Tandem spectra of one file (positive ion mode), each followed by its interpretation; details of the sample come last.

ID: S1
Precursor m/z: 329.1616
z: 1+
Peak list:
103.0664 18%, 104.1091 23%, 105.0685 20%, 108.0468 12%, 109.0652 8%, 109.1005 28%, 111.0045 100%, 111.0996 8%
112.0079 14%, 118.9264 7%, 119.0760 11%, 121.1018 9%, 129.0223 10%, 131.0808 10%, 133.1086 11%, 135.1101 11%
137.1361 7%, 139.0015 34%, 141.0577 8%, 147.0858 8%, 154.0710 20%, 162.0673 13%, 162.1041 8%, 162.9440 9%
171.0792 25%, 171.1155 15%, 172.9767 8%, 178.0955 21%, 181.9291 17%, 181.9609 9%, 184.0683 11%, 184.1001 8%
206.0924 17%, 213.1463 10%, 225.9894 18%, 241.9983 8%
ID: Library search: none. No formula scored well. Low-mass fragments fit 131.0808 C5H11N2O2+, 121.1018 C9H13+, 109.1005 C8H13+, 109.0652 C7H9O+. Observed at 2169 s.

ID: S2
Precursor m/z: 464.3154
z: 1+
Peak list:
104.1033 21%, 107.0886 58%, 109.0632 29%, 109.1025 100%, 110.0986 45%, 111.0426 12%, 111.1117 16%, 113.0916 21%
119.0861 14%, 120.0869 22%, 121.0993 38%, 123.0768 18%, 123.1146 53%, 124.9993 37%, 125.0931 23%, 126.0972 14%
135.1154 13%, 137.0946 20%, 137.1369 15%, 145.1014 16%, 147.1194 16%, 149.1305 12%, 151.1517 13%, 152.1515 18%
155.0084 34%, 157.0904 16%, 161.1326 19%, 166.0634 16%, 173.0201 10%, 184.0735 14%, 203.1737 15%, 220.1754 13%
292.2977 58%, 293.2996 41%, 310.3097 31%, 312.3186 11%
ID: Ion formula probably C23H47NO6P+. A better scan would help confirm this. Observed at 2174 s.

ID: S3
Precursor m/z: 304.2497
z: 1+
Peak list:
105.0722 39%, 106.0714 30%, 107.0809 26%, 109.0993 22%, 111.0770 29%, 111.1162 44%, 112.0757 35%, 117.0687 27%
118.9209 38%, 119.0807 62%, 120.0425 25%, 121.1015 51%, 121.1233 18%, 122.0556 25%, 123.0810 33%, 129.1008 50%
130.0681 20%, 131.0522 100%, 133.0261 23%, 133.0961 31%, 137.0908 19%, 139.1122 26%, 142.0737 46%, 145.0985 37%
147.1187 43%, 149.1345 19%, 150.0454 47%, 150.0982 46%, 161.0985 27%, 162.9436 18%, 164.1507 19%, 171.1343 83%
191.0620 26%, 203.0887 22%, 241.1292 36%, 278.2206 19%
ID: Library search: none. No formula scored well. Low-mass fragments fit 111.1162 C8H15+. Observed at 2176 s.

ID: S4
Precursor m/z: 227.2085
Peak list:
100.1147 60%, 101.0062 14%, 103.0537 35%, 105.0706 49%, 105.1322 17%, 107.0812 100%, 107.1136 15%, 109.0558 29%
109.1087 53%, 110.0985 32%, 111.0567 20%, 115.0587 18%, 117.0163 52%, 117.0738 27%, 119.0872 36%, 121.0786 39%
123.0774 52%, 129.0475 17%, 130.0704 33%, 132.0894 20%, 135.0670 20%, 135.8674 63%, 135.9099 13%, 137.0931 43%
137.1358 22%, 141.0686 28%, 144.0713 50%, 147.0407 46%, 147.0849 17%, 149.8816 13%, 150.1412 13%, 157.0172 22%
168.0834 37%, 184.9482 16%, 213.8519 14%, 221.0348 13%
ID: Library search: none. No formula scored well. Observed at 2178 s.

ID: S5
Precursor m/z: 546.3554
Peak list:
104.1071 75% (C5H14NO+), 105.1103 5%, 124.9998 15% (C2H6O4P+), 146.9815 6%, 166.0621 4% (C5H13NO3P+), 184.0731 100% (C5H15NO4P+), 185.0753 6%, 186.0786 1%
341.3045 3%, 487.2784 4%
ID: Probably LPC 20:3, C28H52NO7P, as [M+H]+. Observed at 2181 s.

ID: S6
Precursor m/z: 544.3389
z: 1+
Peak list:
104.1072 71% (C5H14NO+), 105.1105 3%, 124.9998 15% (C2H6O4P+), 146.9810 4%, 166.0625 5% (C5H13NO3P+), 184.0732 100% (C5H15NO4P+), 185.0760 4%, 341.3038 2%
487.2795 2%
ID: Probably LPC 20:4, C28H50NO7P, as [M+H]+. Observed at 2182 s.

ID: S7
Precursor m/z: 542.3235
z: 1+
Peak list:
104.1071 100% (C5H14NO+), 105.0693 1%, 105.1107 4%, 107.0852 1%, 109.1001 2%, 119.0853 1%, 121.1001 1%, 124.9995 17% (C2H6O4P+)
133.1018 1%, 146.9814 19%, 166.0626 3%, 176.9919 1%, 184.0733 89% (C5H15NO4P+), 185.0767 2%, 337.2726 4%, 483.2457 8%
484.2530 2%
ID: Probably LPC 20:5, C28H48NO7P, as [M+H]+. Observed at 2184 s.

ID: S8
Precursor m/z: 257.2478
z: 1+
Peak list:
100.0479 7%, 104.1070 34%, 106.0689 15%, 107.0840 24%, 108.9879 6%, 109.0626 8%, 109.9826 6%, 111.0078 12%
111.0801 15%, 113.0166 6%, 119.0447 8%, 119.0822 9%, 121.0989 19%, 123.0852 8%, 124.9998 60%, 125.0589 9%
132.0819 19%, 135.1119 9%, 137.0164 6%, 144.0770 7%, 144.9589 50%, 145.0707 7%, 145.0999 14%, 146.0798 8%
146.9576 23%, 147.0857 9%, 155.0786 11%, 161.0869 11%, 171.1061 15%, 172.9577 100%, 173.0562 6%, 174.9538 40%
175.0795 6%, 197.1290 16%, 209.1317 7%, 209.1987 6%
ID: Ion formula probably C16H33O2+. Much of the strong signal is not assigned to this ion. Observed at 2185 s.

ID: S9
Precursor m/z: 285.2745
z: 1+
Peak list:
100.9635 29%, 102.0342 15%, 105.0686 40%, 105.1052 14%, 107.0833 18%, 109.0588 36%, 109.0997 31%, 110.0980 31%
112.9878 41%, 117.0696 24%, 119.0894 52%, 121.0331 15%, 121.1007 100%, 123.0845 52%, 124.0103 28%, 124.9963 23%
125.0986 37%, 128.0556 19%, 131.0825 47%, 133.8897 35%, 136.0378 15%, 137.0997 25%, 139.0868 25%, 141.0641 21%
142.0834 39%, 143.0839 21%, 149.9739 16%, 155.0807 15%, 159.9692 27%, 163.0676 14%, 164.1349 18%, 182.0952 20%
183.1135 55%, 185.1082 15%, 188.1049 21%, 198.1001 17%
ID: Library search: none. No formula scored well. Observed at 2186 s.

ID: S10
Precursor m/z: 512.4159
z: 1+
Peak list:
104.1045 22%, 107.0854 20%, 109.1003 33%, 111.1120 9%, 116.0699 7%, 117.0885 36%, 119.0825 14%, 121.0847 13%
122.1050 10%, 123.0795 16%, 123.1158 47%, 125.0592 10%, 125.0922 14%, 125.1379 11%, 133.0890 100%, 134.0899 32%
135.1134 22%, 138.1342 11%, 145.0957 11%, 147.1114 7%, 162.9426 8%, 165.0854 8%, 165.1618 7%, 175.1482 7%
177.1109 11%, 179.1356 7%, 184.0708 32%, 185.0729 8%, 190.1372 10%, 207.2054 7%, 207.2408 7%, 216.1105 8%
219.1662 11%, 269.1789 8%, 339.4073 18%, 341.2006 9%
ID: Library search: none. No formula scored well. Low-mass fragments fit 116.0699 C5H10NO2+, 107.0854 C8H11+. Observed at 2191 s.

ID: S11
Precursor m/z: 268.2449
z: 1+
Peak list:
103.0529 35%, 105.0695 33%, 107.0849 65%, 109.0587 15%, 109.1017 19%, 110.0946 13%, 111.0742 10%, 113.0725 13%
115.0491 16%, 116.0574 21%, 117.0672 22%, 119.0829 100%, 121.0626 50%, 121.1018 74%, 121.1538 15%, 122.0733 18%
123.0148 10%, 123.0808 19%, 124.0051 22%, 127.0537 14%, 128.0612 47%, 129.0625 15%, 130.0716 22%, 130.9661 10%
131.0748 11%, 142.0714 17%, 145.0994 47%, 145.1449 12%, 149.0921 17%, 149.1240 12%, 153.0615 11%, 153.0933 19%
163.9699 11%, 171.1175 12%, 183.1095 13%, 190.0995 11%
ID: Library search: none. No formula scored well. Observed at 2192 s.

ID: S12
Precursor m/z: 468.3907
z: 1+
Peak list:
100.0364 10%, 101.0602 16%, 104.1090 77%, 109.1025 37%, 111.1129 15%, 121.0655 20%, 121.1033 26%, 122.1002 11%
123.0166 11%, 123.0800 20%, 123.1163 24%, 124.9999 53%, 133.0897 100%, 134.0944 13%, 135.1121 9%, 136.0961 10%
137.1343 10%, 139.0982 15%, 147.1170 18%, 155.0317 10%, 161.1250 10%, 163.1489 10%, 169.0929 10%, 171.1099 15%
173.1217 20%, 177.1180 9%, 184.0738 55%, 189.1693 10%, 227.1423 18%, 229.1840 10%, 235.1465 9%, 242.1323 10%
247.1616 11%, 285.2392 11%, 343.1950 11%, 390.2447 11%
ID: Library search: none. No formula scored well. Low-mass fragments fit 163.1489 C12H19+, 147.1170 C11H15+, 135.1121 C5H15N2O2+, 123.1163 C9H15+, 121.0655 C8H9O+, 101.0602 C5H9O2+. Observed at 2193 s.

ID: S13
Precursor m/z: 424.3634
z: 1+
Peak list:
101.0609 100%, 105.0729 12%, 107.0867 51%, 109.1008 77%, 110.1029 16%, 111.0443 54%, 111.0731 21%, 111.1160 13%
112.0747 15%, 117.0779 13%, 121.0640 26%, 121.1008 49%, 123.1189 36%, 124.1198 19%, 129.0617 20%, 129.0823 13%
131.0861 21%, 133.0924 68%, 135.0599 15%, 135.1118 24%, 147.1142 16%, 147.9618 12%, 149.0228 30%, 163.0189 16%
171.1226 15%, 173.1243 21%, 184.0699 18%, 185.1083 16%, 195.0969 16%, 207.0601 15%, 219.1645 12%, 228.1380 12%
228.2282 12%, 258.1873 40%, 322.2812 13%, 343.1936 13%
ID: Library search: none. No formula scored well. Low-mass fragments fit 131.0861 C10H11+, 121.1008 C9H13+, 111.0443 C6H7O2+, 109.1008 C8H13+. Observed at 2194 s.

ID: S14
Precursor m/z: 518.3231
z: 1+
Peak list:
104.1070 69% (C5H14NO+), 105.1092 2%, 109.1014 2%, 124.9998 18% (C2H6O4P+), 146.9819 8%, 166.0627 5% (C5H13NO3P+), 184.0732 100% (C5H15NO4P+), 185.0760 3%
313.2737 3%
ID: Likely formula C26H48NO7P ([M+H]+, ion C26H49NO7P+). Observed at 2199 s.

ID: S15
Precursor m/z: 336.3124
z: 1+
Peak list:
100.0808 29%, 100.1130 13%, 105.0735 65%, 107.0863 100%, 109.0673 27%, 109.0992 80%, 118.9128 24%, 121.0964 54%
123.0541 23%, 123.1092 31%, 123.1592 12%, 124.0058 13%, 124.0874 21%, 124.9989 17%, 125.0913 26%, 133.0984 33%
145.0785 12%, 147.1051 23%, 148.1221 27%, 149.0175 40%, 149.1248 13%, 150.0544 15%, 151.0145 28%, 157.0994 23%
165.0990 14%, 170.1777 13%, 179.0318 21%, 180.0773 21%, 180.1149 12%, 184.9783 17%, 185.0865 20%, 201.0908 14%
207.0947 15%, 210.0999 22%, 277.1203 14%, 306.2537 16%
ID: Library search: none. No formula scored well. Low-mass fragments fit 121.0964 C4H13N2O2+, 107.0863 C8H11+, 100.1130 C6H14N+. Observed at 2200 s.

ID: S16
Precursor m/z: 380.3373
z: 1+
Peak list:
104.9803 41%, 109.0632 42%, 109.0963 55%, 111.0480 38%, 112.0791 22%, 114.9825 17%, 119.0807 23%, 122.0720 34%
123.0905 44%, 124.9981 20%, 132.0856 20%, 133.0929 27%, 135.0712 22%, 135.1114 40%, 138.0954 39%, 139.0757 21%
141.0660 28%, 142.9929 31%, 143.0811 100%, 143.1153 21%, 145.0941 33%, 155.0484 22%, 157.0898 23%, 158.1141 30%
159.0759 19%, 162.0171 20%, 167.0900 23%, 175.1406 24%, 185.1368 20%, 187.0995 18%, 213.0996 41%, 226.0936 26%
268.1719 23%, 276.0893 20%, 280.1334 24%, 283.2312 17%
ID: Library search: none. No formula scored well. Low-mass fragments fit 159.0759 C6H11N2O3+, 143.0811 C6H11N2O2+, 141.0660 C6H9N2O2+. Observed at 2201 s.

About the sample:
Listed for the study as a whole: rat, mouse
Instrument: 6530 QTOF/MS
Preparation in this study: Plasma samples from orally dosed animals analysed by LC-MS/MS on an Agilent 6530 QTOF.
Material: plasma
Study: sildenafil oral dosing in vivo data at rat, mouse
